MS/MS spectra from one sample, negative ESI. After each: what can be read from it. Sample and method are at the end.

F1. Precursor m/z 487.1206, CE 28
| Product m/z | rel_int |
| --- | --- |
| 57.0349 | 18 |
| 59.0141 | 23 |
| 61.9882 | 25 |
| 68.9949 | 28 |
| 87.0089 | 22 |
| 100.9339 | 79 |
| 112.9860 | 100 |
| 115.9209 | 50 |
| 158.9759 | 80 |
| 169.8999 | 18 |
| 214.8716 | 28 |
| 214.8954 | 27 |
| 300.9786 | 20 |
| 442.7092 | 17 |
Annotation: Small ions: 87.0089 C3H3O3-, 59.0141 C2H3O2-, 57.0349 C3H5O-. No formula scored well. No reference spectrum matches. The spectrum may be mixed. RT 166 s.

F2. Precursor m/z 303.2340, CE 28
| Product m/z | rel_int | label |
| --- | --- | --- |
| 57.0348 | 15 | C3H5O- |
| 59.0141 | 21 | C2H3O2- |
| 71.0131 | 7 | C3H3O2- |
| 73.0288 | 10 | C3H5O2- |
| 85.0292 | 6 | C4H5O2- |
| 97.0663 | 7 | C6H9O- |
| 112.9856 | 7 |  |
| 193.1237 | 32 | C12H17O2- |
| 217.2708 | 10 |  |
| 241.1964 | 12 | C18H25- loss of C2H6O2 |
| 257.1025 | 12 |  |
| 257.1405 | 8 |  |
| 259.2429 | 11 | C19H31- loss of CO2 |
| 303.2333 | 100 | C20H31O2- (precursor) |
Annotation: Likely formula C20H32O2 ([M-H]-, ion C20H31O2-). Confidence 0.86. The spectrum may be mixed. RT 170 s.

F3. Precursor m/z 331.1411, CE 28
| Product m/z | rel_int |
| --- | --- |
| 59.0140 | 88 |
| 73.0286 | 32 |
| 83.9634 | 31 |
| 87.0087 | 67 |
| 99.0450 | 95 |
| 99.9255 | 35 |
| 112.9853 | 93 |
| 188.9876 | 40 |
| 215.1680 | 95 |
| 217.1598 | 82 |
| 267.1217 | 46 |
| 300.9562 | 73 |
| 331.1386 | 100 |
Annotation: Tentative composition C15H23O8-. This spectrum alone may not be enough to confirm it. The spectrum may be mixed. RT 158 s.

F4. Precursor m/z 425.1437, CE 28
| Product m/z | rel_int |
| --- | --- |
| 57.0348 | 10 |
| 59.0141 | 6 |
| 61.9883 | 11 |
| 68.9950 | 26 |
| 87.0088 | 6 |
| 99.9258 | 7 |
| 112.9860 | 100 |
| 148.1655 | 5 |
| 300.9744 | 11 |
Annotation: Small ions: 87.0088 C3H3O3-, 59.0141 C2H3O2-, 57.0348 C3H5O-. No formula scored well. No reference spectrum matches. The spectrum may be mixed. RT 164 s.

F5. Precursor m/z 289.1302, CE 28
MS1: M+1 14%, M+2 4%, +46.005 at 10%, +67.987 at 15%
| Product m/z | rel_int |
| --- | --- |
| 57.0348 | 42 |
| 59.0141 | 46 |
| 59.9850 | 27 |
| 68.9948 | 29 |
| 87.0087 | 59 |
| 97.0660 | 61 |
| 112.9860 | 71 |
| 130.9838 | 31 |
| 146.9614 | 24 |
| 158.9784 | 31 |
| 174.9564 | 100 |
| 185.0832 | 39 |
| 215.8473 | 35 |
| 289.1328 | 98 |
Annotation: Likely magnesium adduct ion: MgC12H24NO3Cl-. Confidence 0.54. RT 177 s.

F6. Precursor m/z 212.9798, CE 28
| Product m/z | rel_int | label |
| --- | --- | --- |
| 57.0349 | 2 |  |
| 59.0141 | 2 |  |
| 68.9949 | 1 |  |
| 118.9243 | 16 |  |
| 125.0974 | 3 |  |
| 139.1126 | 4 |  |
| 151.1128 | 4 |  |
| 166.9941 | 2 |  |
| 168.9896 | 100 | C3F7- loss of CO2 |
| 169.0874 | 4 |  |
| 169.1235 | 6 |  |
| 177.9033 | 3 |  |
| 180.8597 | 1 |  |
| 195.1017 | 2 |  |
Annotation: Likely PFBA, O=C(O)C(F)(F)C(F)(F)C(F)(F)F or a close isomer (C4HF7O2, [M-H]-). Class: Alkyl halides. Confidence 0.84. The spectrum may be mixed. RT 160 s.
Candidates for C4HF7O2 [M-H]-, with the chance of each: 0.48 PFBA, O=C(O)C(F)(F)C(F)(F)C(F)(F)F; 0.52 other

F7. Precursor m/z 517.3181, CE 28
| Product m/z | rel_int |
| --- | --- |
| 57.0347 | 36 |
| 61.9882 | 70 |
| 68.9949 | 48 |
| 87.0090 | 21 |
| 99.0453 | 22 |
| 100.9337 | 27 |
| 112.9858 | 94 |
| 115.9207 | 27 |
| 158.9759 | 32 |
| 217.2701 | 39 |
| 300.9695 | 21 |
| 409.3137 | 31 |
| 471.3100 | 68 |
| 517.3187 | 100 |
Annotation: Tentative composition C30H45O7-. Some main peaks are unassigned, so the spectrum may be mixed. The spectrum may be mixed. RT 157 s.

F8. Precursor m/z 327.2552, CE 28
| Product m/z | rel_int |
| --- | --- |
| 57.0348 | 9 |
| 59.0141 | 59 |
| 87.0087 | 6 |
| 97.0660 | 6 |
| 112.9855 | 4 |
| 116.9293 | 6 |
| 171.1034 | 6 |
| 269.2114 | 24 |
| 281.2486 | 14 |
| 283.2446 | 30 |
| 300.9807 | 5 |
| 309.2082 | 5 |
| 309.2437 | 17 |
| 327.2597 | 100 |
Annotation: Small ions: 171.1034 C9H15O3-, 97.0660 C6H9O-, 87.0087 C3H3O3-, 59.0141 C2H3O2-, 57.0348 C3H5O-. No formula scored well. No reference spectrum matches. The spectrum may be mixed. RT 172 s.

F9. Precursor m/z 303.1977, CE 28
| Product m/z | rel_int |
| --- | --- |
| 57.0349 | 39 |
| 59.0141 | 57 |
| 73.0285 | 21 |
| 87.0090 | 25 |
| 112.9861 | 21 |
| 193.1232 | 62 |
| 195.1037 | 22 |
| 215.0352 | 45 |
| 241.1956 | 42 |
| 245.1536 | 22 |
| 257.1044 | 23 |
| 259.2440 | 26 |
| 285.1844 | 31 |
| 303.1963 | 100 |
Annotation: Tentative composition C19H27O3-. The spectrum may be mixed. RT 168 s.

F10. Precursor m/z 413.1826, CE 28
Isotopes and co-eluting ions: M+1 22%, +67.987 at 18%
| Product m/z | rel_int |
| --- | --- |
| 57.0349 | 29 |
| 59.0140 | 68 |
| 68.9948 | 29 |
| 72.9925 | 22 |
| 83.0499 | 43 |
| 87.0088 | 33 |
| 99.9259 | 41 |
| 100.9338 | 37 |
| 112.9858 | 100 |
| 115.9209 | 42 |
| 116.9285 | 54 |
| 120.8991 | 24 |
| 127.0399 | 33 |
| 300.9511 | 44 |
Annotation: Small ions: 87.0088 C3H3O3-, 59.0140 C2H3O2-, 57.0349 C3H5O-. No formula scored well. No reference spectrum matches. RT 162 s.

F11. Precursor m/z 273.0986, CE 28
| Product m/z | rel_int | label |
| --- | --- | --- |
| 57.0348 | 17 | C3H5O- |
| 59.0140 | 58 | C2H3O2- |
| 73.0290 | 10 | C3H5O2- |
| 87.0088 | 29 | C3H3O3- |
| 87.0457 | 8 | C4H7O2- |
| 97.0664 | 10 | C6H9O- |
| 99.0454 | 18 | C5H7O2- |
| 100.9338 | 9 |  |
| 113.0608 | 9 | C6H9O2- |
| 115.9207 | 9 |  |
| 130.9841 | 43 |  |
| 158.9786 | 100 |  |
| 213.0770 | 50 | C10H13O5- loss of C2H4O2 |
| 273.0974 | 42 | C12H17O7- (precursor) |
Annotation: The ion is C12H17O7-. Confidence 0.92. The spectrum may be mixed. RT 174 s.

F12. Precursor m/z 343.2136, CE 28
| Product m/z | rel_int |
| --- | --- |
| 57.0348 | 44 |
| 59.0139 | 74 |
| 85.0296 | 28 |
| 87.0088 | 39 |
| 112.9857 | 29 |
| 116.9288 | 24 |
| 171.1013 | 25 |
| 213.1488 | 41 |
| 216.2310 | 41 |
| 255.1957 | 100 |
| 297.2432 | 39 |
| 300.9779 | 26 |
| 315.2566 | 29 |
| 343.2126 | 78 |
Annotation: Tentative composition C18H31O6-. This scan alone may not settle the call. The spectrum may be mixed. RT 170 s.

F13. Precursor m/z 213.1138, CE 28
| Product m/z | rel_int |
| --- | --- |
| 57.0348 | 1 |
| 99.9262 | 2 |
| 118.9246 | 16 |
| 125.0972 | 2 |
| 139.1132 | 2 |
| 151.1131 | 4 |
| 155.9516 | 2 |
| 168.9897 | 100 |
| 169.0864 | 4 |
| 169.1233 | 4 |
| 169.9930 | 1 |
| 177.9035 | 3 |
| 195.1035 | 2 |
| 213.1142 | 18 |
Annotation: The ion is C11H17O4-. This ion alone may not settle the call. Some main peaks are unassigned, so the spectrum may be mixed. The spectrum may be mixed. RT 169 s.

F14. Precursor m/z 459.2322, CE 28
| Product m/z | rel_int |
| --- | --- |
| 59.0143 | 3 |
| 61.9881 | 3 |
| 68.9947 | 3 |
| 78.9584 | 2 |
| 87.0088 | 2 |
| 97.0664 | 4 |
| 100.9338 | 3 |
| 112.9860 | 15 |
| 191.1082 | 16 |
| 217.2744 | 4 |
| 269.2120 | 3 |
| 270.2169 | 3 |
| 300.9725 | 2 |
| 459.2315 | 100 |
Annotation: Small ions: 97.0664 C6H9O-, 87.0088 C3H3O3-, 59.0143 C2H3O2-. No formula scored well. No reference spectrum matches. The spectrum may be mixed. RT 177 s.

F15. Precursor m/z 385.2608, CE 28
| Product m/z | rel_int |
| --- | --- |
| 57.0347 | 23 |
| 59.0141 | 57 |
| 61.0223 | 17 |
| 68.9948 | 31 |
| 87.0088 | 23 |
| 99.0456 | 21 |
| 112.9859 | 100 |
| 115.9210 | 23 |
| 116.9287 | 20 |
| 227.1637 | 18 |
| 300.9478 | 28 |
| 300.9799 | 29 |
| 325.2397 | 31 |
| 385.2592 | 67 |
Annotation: Tentative composition C21H37O6-. This ion alone may not settle the call. The spectrum may be mixed. RT 166 s.

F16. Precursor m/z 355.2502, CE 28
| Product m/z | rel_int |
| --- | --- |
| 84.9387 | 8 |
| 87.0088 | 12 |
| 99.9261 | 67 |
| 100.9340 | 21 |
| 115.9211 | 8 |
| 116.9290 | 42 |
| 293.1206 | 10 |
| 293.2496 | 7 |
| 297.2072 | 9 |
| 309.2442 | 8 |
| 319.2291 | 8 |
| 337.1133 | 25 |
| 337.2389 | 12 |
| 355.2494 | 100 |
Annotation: Small ions: 87.0088 C3H3O3-. No formula scored well. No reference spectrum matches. The spectrum may be mixed. RT 156 s.

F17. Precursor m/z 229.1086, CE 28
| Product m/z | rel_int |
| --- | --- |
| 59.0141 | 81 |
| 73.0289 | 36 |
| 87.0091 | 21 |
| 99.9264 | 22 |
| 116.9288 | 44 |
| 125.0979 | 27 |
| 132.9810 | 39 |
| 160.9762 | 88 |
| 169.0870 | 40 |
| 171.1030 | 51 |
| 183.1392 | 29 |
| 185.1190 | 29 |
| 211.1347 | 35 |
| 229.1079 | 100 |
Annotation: Tentative composition C11H17O5-. The spectrum may be mixed. RT 160 s.

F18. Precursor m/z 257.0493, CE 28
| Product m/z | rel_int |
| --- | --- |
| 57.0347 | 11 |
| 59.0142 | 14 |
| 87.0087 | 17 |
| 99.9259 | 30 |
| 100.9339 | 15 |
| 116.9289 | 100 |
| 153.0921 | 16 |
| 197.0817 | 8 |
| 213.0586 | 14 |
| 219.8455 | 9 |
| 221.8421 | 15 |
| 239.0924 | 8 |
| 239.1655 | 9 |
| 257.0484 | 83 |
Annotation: Small ions: 87.0087 C3H3O3-, 59.0142 C2H3O2-, 57.0347 C3H5O-. No formula scored well. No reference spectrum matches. The spectrum may be mixed. RT 174 s.

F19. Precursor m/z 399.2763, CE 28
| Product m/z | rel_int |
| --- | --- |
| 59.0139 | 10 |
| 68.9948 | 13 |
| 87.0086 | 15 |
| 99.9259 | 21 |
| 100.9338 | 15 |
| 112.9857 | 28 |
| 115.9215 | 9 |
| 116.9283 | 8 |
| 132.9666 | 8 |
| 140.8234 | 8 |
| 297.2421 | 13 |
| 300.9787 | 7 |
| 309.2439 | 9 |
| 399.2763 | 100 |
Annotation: Tentative composition C22H39O6-. This ion alone may not settle the call. The spectrum may be mixed. RT 176 s.

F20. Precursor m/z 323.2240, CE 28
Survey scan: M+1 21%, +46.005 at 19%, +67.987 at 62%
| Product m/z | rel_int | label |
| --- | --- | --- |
| 57.0348 | 3 | C3H5O- |
| 72.8998 | 2 |  |
| 87.0089 | 2 | C3H3O3- |
| 119.8449 | 2 |  |
| 237.1683 | 7 |  |
| 238.8300 | 2 |  |
| 272.0427 | 3 |  |
| 279.2334 | 49 | C18H31O2- loss of CO2 |
| 300.9629 | 3 |  |
| 305.2136 | 8 | C19H29O3- loss of H2O |
| 323.2235 | 100 | C19H31O4- (precursor) |
Annotation: Tentative composition C19H31O4-. Confidence 0.78. RT 168 s.

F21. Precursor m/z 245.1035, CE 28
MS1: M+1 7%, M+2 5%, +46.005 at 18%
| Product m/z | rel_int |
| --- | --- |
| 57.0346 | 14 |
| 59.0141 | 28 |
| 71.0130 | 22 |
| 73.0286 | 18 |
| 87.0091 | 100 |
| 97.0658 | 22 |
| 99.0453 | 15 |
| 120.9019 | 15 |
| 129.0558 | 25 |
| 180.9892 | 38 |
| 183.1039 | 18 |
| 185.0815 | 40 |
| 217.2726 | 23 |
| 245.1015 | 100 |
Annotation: Precursor loses C2H4O2 to 185.0815, C6H10O4 to 99.0453. Small ions: 129.0558 C6H9O3-, 99.0453 C5H7O2-, 97.0658 C6H9O-, 87.0091 C3H3O3-, 59.0141 C2H3O2-, 57.0346 C3H5O-. No formula scored well. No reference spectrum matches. RT 161 s.

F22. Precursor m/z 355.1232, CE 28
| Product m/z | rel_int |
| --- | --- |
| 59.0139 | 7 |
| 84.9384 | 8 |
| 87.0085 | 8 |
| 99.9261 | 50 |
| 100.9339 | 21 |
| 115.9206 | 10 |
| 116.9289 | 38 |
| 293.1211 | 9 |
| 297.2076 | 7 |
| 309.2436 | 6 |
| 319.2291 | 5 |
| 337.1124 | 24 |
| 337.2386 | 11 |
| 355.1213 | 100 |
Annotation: Precursor loses H2O to 337.1124. Small ions: 87.0085 C3H3O3-, 59.0139 C2H3O2-. No formula scored well. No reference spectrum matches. The spectrum may be mixed. RT 158 s.

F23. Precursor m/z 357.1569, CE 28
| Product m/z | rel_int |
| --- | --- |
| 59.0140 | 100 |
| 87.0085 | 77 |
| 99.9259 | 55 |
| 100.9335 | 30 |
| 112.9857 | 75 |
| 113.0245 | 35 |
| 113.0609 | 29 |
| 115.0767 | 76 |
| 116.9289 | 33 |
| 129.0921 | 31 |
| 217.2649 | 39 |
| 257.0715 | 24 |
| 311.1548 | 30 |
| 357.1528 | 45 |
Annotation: Tentative formulas, best first: C18H21N4O4- (score 0.56, explains 56%); C17H25O8- (score 0.42, explains 50%). Assuming C18H21N4O4-: assigned ions: 257.0715 C17H9N2O-, 129.0921 C7H13O2-, 115.0767 C6H11O2-, 113.0609 C6H9O2-, 113.0245 C5H5O3-, 87.0085 C3H3O3-, 59.0140 C2H3O2-. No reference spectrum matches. The spectrum may be mixed. RT 165 s.

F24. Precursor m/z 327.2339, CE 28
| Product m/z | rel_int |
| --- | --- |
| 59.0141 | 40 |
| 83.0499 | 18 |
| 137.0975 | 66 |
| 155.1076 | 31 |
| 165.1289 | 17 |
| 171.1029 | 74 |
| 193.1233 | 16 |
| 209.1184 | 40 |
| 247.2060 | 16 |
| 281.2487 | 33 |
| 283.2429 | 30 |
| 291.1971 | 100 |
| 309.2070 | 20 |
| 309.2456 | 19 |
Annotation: Tentative composition C22H31O2-. This spectrum alone may not be enough to confirm it. The spectrum may be mixed. RT 157 s.

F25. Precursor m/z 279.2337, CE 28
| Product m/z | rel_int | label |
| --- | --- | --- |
| 51.9385 | 2 |  |
| 59.0140 | 3 | C2H3O2- |
| 106.0768 | 2 |  |
| 135.1184 | 3 | C10H15- |
| 163.1507 | 2 |  |
| 179.1084 | 7 | C11H15O2- |
| 216.0356 | 3 |  |
| 217.1967 | 3 | C16H25- loss of C2H6O2 |
| 261.1859 | 6 |  |
| 279.2329 | 100 | C18H31O2- (precursor) |
Annotation: Tentative composition C18H31O2-. This scan alone may not settle the call. Confidence 0.87. The spectrum may be mixed. RT 176 s.

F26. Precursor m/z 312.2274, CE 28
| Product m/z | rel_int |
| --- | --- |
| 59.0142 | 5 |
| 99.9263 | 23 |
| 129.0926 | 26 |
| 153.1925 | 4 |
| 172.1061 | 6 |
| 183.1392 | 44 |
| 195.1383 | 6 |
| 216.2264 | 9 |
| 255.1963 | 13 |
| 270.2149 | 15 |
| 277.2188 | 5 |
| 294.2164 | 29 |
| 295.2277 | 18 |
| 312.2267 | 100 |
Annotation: Precursor loses H2O to 294.2164. Small ions: 129.0926 C7H13O2-, 59.0142 C2H3O2-. No formula scored well. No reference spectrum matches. RT 156 s.

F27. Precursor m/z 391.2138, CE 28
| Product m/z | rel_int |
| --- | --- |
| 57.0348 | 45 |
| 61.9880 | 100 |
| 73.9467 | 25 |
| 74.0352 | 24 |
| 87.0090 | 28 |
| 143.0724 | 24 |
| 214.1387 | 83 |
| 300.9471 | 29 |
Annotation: Tentative composition C22H31O6-. This scan alone may not settle the call. Some main peaks are unassigned, so the spectrum may be mixed. The spectrum may be mixed. RT 166 s.

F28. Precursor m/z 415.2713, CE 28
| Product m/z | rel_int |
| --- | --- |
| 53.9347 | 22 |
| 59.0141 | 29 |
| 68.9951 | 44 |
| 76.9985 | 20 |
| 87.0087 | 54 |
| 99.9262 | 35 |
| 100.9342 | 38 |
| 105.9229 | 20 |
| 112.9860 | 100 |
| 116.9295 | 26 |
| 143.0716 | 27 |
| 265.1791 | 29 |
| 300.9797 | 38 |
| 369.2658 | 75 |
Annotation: Precursor loses CH2O2 to 369.2658. Small ions: 143.0716 C7H11O3-, 87.0087 C3H3O3-, 59.0141 C2H3O2-. No formula scored well. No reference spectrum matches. The spectrum may be mixed. RT 178 s.

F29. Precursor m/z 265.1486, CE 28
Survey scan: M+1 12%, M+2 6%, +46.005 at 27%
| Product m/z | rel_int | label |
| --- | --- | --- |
| 60.9323 | 1 |  |
| 96.9604 | 27 | HO4S- |
| 104.1219 | 1 |  |
| 107.9691 | 1 |  |
| 112.9859 | 3 |  |
| 150.9465 | 2 |  |
| 219.8467 | 3 |  |
| 265.1482 | 100 | C12H25O4S- (precursor) |
Annotation: Likely Dodecyl sulfate, CCCCCCCCCCCCOS(=O)(=O)O or a close isomer (C12H26O4S, [M-H]-). This scan alone may not settle the call. Confidence 0.85. RT 167 s.
Candidates for C12H26O4S [M-H]-, with the chance of each: 0.85 Dodecyl sulfate, CCCCCCCCCCCCOS(=O)(=O)O; 0.15 other

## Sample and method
Source: Mus musculus
Mass spectrometer: Thermo Q Exactive HF hybrid Orbitrap
Sample: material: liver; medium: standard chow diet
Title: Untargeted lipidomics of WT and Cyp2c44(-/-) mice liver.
